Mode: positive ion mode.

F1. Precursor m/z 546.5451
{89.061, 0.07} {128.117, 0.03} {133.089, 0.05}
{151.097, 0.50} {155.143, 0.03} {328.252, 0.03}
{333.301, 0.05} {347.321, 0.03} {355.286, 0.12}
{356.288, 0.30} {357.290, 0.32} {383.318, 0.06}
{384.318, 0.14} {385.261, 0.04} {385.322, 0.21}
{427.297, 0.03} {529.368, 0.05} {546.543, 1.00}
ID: Low-mass fragments fit 128.117 C6H14N3+, 89.061 C4H9O2+. No formula scored well. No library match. Retention time: 8.1 min.

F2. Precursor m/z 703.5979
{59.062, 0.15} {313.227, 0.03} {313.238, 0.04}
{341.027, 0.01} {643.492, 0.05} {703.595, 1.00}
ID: Ion formula C43H79N2O5+; adduct and structure open. This ion alone may not settle the call. Retention time: 8.2 min.

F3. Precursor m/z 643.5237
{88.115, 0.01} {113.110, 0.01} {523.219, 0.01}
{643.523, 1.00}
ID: Ion formula C39H72NaO5+; adduct and structure open. This ion alone may not settle the call. Retention time: 8.2 min.

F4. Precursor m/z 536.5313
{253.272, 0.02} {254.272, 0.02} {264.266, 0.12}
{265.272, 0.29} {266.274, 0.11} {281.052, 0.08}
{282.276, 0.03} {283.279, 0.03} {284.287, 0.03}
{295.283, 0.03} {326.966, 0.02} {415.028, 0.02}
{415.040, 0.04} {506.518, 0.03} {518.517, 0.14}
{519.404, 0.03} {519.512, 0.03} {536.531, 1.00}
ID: Best ion formula, uncertain: C35H68NO2+. What was isolated is the M+2 isotope of that ion. Retention time: 8.5 min.

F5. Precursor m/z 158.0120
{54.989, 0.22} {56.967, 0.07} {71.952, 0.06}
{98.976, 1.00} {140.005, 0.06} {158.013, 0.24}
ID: Likely inorganic or metal-containing ion. (p = 0.80). Retention time: 8.5 min.

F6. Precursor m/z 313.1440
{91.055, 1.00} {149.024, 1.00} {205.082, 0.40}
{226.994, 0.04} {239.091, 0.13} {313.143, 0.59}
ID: Likely Benzyl butyl phthalate, CCCCOC(=O)c1ccccc1C(=O)OCc1ccccc1 or a close isomer (C19H20O4, [M+H]+). Class: Benzene and substituted derivatives. (p = 0.81). Retention time: 8.6 min.
Peaks:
- 91.055 C7H7+
- 149.024 C8H5O3+
- 313.143 C19H21O4+ (precursor)
Structure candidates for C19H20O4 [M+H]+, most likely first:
- Benzyl butyl phthalate, CCCCOC(=O)c1ccccc1C(=O)OCc1ccccc1: 0.45
- none of these: 0.55

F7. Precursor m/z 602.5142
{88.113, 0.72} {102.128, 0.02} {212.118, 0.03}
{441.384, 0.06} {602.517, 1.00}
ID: Low-mass fragments fit 88.113 C5H14N+. Candidate ion formulas, none certain: C38H68NO4+ 0.63. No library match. Retention time: 8.8 min.

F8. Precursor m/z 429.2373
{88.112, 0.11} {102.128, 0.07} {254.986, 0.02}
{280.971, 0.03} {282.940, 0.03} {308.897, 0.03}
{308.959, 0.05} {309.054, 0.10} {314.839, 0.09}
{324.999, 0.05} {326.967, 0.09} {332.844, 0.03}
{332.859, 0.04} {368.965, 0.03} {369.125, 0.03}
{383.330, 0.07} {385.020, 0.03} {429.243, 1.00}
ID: Low-mass fragments fit 102.128 C6H16N+, 88.112 C5H14N+. No formula scored well. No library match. Retention time: 8.9 min.

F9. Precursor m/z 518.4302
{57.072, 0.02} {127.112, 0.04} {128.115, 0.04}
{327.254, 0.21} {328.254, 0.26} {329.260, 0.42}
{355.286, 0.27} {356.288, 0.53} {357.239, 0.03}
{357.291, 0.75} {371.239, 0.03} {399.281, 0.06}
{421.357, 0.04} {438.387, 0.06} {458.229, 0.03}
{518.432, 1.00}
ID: Candidate ion formulas, none certain: C31H56N3O3+ 0.73. The first would be C31H55N3O3 as [M+H]+. If C31H56N3O3+: main product ions: 438.387 C29H48N3+, 421.357 C29H45N2+, 357.291 C23H37N2O+, 356.288 C19H38N3O3+, 329.260 C21H33N2O+, 127.112 C8H15O+. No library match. Retention time: 9.5 min.

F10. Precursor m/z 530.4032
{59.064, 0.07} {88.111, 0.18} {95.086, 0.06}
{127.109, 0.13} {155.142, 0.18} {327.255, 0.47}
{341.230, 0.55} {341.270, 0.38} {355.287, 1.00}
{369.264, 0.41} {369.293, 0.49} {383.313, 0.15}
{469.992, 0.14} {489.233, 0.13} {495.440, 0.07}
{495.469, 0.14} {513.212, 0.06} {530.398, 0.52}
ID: Low-mass fragments fit 95.086 C7H11+, 88.111 C5H14N+. No formula scored well. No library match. Retention time: 9.7 min.

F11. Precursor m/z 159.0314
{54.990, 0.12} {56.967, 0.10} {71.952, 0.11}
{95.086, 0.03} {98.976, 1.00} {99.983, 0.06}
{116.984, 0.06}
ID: Likely inorganic or metal-containing ion. (p = 0.80). Retention time: 9.8 min.

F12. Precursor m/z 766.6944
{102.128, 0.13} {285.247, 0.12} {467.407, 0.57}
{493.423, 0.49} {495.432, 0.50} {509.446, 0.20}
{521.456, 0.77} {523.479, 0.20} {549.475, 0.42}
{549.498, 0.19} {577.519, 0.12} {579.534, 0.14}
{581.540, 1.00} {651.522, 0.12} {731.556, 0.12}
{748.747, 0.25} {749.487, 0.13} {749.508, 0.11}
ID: Best ion formula, uncertain: C47H92NO6+. Class: Glycerolipids. (p = 0.86). Retention time: 9.9 min.
Peaks:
- 467.407 C29H55O4+
- 493.423 C31H57O4+
- 521.456 C33H61O4+
- 577.519 C37H69O4+
- 579.534 C37H71O4+

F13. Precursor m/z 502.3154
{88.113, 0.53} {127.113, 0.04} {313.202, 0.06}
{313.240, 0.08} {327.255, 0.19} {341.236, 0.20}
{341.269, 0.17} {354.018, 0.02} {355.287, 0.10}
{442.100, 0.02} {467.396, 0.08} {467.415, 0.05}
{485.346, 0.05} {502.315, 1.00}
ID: Low-mass fragments fit 127.113 C8H15O+, 88.113 C5H14N+. No formula scored well. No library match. Retention time: 10.8 min.

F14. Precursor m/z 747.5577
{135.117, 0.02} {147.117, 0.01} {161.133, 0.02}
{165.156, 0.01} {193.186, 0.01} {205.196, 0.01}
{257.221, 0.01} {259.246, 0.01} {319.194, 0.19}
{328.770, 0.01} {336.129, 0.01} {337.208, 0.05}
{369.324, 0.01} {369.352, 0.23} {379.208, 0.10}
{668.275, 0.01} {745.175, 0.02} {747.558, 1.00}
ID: Low-mass fragments fit 161.133 C12H17+, 135.117 C10H15+. No formula scored well. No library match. Retention time: 10.9 min.

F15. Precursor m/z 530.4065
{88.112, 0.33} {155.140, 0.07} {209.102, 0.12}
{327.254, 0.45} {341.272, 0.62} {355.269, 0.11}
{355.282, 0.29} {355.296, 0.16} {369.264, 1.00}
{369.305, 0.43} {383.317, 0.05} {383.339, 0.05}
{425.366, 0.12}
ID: Best ion formula, uncertain: C29H56NO7+. (p = 0.74). Retention time: 10.9 min.
Peaks:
- 209.102 C8H17O6+
- 327.254 C19H35O4+
- 355.282 C21H39O4+
- 369.264 C21H37O5+
- 383.317 C23H43O4+
- 425.366 C26H49O4+

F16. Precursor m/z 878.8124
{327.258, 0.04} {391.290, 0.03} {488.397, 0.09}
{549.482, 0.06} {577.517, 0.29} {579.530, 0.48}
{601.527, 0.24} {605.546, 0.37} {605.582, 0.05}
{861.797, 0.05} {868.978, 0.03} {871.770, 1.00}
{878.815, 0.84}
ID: Ion formula C55H108NO6+; adduct and structure open. Class: Glycerolipids. (p = 0.99). Retention time: 10.9 min.
Peaks:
- 488.397 C27H54NO6+
- 577.517 C37H69O4+
- 579.530 C37H71O4+
- 605.546 C39H73O4+
- 605.582 C40H77O3+
- 861.797 C55H105O6+ (NH3 lost)
- 878.815 C55H108NO6+ (precursor)

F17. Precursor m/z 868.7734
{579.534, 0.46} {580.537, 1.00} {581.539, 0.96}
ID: Best ion formula, uncertain: C53H103O8+. What was isolated is the M+1 isotope of that ion. Retention time: 10.9 min.

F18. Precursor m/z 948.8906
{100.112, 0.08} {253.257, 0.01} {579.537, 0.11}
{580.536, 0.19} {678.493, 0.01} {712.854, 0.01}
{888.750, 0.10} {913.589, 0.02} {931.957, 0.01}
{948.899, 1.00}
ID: Best ion formula, uncertain: C60H118NO6+. A better scan would help confirm this. Retention time: 11.0 min.

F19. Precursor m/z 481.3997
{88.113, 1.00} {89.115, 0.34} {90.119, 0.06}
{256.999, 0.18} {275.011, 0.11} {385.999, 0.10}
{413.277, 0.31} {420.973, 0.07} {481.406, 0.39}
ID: Best ion formula, uncertain: C28H53N2O4+. This ion alone may not settle the call. (p = 0.55). Retention time: 11.2 min.
Peaks:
- 88.113 C5H14N+

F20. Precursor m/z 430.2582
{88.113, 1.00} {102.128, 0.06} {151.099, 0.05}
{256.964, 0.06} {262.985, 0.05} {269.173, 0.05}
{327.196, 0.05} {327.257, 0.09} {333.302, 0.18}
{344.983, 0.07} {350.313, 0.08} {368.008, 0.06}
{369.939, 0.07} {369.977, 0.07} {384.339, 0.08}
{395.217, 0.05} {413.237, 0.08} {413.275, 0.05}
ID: Low-mass fragments fit 102.128 C6H16N+, 88.113 C5H14N+. Candidate ion formulas, none certain: C25H36NO5+ 0.10. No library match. Retention time: 11.4 min.

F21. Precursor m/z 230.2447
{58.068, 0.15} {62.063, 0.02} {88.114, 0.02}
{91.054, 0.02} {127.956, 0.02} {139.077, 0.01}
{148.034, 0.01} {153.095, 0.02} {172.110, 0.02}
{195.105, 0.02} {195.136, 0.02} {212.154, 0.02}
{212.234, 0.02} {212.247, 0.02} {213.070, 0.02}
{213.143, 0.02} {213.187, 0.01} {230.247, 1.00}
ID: Losses from the precursor: H2O to 212.234. No formula scored well. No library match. Retention time: 11.5 min.

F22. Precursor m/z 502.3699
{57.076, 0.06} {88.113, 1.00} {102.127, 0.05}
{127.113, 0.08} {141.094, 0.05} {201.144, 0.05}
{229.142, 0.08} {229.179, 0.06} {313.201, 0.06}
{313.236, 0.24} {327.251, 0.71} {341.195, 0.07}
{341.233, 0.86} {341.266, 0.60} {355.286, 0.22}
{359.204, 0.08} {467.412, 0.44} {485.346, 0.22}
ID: Losses from the precursor: NH3 to 485.346. Low-mass fragments fit 102.127 C6H16N+, 88.113 C5H14N+. Candidate ion formulas, none certain: C27H52NO7+ 0.28. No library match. Retention time: 11.6 min.

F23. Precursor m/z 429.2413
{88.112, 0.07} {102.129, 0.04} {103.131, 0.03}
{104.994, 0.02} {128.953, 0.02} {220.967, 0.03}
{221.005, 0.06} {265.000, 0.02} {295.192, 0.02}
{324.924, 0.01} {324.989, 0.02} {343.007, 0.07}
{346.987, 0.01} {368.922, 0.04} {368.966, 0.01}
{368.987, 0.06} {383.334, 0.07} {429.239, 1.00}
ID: Low-mass fragments fit 102.129 C6H16N+, 88.112 C5H14N+. No formula scored well. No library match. Retention time: 12.0 min.

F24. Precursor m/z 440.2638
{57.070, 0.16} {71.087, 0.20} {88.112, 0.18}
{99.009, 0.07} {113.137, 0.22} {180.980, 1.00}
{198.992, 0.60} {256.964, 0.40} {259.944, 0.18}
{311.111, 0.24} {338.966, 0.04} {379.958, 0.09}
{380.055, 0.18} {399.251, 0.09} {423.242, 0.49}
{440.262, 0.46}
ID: Tentatively Docusate, CCCCC(CC)COC(=O)CC(C(=O)OCC(CC)CCCC)S(=O)(=O)O or a related isomer (C20H38O7S, [M+NH4]+). Class: Fatty Acyls. (p = 0.58). Retention time: 12.3 min.
Peaks:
- 57.070 C4H9+
- 71.087 C5H11+
- 180.980 C4H5O6S+
- 198.992 C4H7O7S+
- 423.242 C20H39O7S+ (NH3 lost)
Structure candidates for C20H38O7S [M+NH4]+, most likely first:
- Docusate, CCCCC(CC)COC(=O)CC(C(=O)OCC(CC)CCCC)S(=O)(=O)O: 0.12
- 1,4-dioctoxy-1,4-dioxobutane-2-sulfonic acid, CCCCCCCCOC(=O)CC(C(=O)OCCCCCCCC)S(=O)(=O)O: 0.12
- 1,4-di(octan-3-yloxy)-1,4-dioxobutane-2-sulfonic acid, CCCCCC(CC)OC(=O)CC(C(=O)OC(CC)CCCCC)S(=O)(=O)O: 0.06
- 1,4-bis(2-methylheptoxy)-1,4-dioxobutane-2-sulfonic acid, CCCCCC(C)COC(=O)CC(C(=O)OCC(C)CCCCC)S(=O)(=O)O: 0.05
- 1,4-di(octan-2-yloxy)-1,4-dioxobutane-2-sulfonic acid, CCCCCCC(C)OC(=O)CC(C(=O)OC(C)CCCCCC)S(=O)(=O)O: 0.03
- none of these: 0.62

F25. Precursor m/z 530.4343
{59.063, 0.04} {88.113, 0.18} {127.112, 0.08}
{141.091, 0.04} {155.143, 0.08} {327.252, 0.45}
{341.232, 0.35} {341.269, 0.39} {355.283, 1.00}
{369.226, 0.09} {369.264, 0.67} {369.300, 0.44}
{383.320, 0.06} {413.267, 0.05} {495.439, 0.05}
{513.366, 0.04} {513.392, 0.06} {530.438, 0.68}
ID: Best ion formula, uncertain: C30H60NO6+. Retention time: 12.8 min.
Peaks:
- 127.112 C8H15O+
- 141.091 C8H13O2+
- 155.143 C10H19O+
- 327.252 C19H35O4+
- 341.269 C20H37O4+
- 355.283 C21H39O4+
- 369.300 C22H41O4+
- 530.438 C30H60NO6+ (precursor)

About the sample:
Organism: Homo sapiens
Study design: Human vitreous was collected during surgery from patients with different eye diseases and profiled for amino acids and lipids. The design compares diagnosis groups: epiretinal membrane, proliferative diabetic retinopathy and retinal detachment. No treatments were applied.
Method: positive mode
Clinical group: retinal detachment
Material: vitreous body
Dataset: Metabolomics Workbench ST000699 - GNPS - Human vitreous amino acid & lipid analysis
Tags: Metabolomics Workbench, ST000699, MS analysis
Repository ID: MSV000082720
